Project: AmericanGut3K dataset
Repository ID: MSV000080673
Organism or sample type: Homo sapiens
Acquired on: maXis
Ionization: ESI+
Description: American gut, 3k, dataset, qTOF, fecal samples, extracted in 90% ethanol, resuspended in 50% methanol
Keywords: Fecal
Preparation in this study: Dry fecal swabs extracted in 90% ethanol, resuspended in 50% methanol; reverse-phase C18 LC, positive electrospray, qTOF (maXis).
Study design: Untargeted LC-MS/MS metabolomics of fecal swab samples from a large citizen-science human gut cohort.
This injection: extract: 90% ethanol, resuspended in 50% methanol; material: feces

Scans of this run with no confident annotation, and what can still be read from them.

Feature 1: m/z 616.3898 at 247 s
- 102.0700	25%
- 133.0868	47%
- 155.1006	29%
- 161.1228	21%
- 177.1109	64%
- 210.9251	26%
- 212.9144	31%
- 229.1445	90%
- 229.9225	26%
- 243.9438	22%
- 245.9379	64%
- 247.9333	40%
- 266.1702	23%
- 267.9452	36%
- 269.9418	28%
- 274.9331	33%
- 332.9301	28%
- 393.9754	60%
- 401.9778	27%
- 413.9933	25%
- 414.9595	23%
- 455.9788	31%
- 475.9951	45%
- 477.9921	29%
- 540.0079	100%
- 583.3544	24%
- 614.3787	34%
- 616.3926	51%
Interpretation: Best ion formula, uncertain: C28H58NO13+. A better scan would help confirm this. Much of the strong signal is not assigned to this ion.

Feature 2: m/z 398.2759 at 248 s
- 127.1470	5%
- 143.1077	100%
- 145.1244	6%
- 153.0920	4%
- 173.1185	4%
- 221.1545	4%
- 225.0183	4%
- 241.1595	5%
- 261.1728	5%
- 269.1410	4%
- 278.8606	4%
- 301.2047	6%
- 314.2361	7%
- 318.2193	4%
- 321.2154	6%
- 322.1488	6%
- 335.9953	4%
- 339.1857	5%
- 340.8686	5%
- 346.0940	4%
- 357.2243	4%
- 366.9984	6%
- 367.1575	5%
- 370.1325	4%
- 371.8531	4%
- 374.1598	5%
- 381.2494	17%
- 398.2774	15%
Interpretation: Best ion formula, uncertain: C18H40NO8+. A better scan would help confirm this.

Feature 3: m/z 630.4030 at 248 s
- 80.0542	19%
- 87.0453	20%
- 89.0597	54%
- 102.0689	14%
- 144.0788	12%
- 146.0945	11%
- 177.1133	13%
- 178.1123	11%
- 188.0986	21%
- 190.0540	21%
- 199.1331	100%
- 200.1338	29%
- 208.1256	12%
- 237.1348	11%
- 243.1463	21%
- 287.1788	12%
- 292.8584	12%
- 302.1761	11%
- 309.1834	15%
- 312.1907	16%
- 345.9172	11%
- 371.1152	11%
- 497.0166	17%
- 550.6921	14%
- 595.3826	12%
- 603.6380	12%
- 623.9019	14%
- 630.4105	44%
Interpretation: Best ion formula, uncertain: C29H60NO13+. A better scan would help confirm this.

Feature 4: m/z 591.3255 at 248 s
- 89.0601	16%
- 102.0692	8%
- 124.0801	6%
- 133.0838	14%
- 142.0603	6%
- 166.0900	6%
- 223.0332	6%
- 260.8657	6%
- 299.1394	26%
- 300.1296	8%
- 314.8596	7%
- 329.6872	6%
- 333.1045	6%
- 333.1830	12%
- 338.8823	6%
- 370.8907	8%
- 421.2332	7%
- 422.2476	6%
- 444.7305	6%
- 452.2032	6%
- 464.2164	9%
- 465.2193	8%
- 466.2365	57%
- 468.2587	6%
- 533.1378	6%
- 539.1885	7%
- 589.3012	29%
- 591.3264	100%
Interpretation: Best ion formula, uncertain: C29H52O10P+. A better scan would help confirm this.

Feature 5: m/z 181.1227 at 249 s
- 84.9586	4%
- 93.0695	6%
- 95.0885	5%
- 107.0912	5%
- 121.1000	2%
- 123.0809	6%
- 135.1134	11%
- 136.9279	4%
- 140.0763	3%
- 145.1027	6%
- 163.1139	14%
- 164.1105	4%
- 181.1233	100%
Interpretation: Ion formula C11H17O2+; adduct and structure open. A better scan would help confirm this.

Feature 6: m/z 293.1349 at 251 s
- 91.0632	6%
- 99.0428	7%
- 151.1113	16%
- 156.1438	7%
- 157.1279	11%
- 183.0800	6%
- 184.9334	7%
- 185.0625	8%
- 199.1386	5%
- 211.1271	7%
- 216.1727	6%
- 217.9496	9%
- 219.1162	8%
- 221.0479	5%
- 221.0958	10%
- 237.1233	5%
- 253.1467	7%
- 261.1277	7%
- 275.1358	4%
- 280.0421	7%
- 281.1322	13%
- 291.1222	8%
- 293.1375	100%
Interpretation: Best ion formula, uncertain: C14H22NaO5+. A better scan would help confirm this.

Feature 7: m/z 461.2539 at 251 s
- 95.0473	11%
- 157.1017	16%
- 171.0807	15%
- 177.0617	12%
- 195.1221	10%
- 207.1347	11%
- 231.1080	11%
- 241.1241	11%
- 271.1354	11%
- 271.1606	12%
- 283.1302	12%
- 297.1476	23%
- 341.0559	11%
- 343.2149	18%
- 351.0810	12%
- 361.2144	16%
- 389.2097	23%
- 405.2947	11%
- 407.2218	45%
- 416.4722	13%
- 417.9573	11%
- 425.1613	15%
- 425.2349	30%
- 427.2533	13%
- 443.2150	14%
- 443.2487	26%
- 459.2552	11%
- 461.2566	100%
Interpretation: Precursor loses 3 H2O to 407.2218. Fragments with one fitting formula: 157.1017 C12H13+.

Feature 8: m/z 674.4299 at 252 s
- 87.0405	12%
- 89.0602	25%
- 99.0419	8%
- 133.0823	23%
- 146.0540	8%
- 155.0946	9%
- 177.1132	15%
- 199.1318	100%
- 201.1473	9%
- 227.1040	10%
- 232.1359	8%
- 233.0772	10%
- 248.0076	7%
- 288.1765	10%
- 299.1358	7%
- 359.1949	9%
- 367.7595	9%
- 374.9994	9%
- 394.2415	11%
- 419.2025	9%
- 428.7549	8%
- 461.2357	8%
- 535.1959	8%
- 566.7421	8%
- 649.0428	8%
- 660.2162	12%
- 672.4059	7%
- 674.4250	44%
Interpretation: Ion C31H64NO14+, likely [M+NH4]+ of C31H60O14; structure open. A better scan would help confirm this. Estimated probability 0.71.
Annotated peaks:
  m/z 89.0602 C4H9O2+
  m/z 199.1318 C11H19O3+
  m/z 201.1473 C11H21O3+
  m/z 394.2415 C18H36NO8+
  m/z 674.4250 C31H64NO14+ precursor

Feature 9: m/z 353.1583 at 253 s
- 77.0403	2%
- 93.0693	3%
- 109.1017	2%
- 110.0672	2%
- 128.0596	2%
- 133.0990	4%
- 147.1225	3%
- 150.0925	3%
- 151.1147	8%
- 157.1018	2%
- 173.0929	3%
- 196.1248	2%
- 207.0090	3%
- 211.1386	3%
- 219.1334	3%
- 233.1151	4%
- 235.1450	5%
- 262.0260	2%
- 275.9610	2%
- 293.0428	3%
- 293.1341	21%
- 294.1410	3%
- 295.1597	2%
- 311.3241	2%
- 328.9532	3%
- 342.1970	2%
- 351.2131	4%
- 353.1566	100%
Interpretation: Best ion formula, uncertain: C16H26NaO7+. A better scan would help confirm this.

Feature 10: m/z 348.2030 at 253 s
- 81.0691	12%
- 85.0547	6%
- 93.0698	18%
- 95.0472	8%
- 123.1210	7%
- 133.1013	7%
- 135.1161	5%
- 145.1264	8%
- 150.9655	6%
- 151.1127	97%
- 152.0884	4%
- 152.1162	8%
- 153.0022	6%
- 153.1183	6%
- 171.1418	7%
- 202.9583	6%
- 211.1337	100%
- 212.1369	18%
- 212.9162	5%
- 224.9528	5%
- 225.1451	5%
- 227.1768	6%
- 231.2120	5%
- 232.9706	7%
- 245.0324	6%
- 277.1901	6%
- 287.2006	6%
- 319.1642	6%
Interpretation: Ion formula C16H30NO7+; adduct and structure open. A better scan would help confirm this. Estimated probability 0.90.
Annotated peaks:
  m/z 81.0691 C6H9+
  m/z 93.0698 C7H9+
  m/z 135.1161 C10H15+
  m/z 153.0022 C3H5O7+
  m/z 211.1337 C12H19O3+

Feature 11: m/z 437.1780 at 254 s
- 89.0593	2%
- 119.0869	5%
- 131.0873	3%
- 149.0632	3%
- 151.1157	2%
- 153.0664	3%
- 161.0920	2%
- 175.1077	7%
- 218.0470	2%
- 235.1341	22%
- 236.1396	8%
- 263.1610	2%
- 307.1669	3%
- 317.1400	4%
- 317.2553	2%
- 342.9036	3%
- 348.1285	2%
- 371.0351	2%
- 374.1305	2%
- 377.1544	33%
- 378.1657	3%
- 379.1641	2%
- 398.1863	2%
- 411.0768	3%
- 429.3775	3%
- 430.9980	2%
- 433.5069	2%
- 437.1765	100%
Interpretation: Ion formula C20H30NaO9+; adduct and structure open. A better scan would help confirm this. Estimated probability 0.91.
Annotated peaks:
  m/z 89.0593 C4H9O2+
  m/z 263.1610 C14H24NaO3+
  m/z 377.1544 C18H26NaO7+ loss of C2H4O2
  m/z 437.1765 C20H30NaO9+ precursor

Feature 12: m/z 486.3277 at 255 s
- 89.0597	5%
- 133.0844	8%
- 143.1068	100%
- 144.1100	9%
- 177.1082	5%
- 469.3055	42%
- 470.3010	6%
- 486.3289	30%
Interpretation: Best ion formula, uncertain: C22H48NO10+. This ion alone may not settle the call. Estimated probability 0.81.
Annotated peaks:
  m/z 89.0597 C4H9O2+
  m/z 143.1068 C8H15O2+
  m/z 486.3289 C22H48NO10+ precursor

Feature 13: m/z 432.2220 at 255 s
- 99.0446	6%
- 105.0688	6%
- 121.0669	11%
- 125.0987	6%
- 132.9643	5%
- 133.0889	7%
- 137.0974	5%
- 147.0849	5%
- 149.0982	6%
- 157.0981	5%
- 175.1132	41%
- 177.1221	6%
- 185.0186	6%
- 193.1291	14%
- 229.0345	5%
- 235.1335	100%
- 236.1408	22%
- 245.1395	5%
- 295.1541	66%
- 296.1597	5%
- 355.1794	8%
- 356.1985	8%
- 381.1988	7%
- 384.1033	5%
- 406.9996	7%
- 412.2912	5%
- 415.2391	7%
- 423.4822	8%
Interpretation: Best ion formula, uncertain: C20H34NO9+. A better scan would help confirm this. Estimated probability 0.80.
Annotated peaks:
  m/z 99.0446 C5H7O2+
  m/z 105.0688 C8H9+
  m/z 229.0345 C9H9O7+
  m/z 235.1335 C14H19O3+
  m/z 236.1408 C14H20O3+•
  m/z 295.1541 C16H23O5+

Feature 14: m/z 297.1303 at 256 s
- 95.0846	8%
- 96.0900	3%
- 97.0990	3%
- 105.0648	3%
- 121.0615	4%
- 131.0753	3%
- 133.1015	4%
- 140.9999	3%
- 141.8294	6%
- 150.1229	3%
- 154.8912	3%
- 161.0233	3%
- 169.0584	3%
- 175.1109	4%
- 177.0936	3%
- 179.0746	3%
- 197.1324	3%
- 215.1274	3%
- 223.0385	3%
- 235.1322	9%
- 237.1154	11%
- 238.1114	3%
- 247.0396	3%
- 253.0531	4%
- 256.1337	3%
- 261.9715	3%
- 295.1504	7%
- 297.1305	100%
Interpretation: Best ion formula, uncertain: C13H22NaO6+.

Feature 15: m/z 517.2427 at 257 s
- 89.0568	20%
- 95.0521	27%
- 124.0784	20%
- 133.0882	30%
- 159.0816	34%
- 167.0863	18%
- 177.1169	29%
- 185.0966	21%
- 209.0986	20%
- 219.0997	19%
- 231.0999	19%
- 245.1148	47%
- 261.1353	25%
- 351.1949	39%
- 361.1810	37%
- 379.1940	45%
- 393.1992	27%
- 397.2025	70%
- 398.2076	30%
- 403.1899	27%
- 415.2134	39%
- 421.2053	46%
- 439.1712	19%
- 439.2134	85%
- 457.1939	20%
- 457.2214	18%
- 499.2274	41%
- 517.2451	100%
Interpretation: Ion formula C28H37O9+; adduct and structure open. A better scan would help confirm this.

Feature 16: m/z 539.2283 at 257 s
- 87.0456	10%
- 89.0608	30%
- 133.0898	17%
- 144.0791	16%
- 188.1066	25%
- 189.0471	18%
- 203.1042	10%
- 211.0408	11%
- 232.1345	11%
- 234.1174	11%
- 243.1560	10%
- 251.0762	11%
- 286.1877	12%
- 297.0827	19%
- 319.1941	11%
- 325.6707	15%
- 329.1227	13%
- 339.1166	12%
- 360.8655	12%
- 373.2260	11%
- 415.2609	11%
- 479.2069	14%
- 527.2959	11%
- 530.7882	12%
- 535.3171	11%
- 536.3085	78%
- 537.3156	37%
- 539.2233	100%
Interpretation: Best ion formula, uncertain: C28H36NaO9+. A better scan would help confirm this. Much of the strong signal is not assigned to this ion.

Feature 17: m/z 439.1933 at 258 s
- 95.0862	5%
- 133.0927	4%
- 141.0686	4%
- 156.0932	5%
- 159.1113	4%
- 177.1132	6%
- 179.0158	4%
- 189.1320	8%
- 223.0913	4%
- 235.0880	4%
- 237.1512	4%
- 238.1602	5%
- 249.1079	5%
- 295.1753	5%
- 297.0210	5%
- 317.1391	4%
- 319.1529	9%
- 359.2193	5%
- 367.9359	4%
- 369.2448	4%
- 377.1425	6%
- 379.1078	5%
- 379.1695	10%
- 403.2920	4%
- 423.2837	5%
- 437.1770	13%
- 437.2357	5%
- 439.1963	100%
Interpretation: Fragments with one fitting formula: 95.0862 C7H11+.

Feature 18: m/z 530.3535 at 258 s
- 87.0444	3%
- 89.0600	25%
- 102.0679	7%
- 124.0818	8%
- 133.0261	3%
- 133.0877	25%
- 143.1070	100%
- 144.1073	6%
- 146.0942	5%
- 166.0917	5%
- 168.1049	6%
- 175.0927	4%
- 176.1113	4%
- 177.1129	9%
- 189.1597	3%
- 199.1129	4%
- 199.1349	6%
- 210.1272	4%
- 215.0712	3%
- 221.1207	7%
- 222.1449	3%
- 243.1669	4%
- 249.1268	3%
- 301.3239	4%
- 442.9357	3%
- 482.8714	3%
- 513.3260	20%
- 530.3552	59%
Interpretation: Best ion formula, uncertain: C24H52NO11+. Estimated probability 0.55.
Annotated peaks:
  m/z 89.0600 C4H9O2+
  m/z 143.1070 C8H15O2+
  m/z 513.3260 C24H49O11+ loss of NH3
  m/z 530.3552 C24H52NO11+ precursor

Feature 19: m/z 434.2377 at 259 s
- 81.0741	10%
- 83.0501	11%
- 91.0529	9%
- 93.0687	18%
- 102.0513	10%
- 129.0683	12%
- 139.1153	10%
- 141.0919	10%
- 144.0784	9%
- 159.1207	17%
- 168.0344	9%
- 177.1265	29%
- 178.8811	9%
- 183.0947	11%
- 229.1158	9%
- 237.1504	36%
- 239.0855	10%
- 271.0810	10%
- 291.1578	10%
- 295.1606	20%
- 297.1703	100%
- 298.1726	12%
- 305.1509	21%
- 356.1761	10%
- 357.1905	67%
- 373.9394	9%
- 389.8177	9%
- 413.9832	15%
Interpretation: Best ion formula, uncertain: C20H36NO9+. Estimated probability 0.57.
Annotated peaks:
  m/z 93.0687 C7H9+
  m/z 177.1265 C12H17O+
  m/z 237.1504 C17H19N+•
  m/z 291.1578 C17H23O4+
  m/z 297.1703 C16H25O5+
  m/z 357.1905 C18H29O7+ loss of C2H7NO2
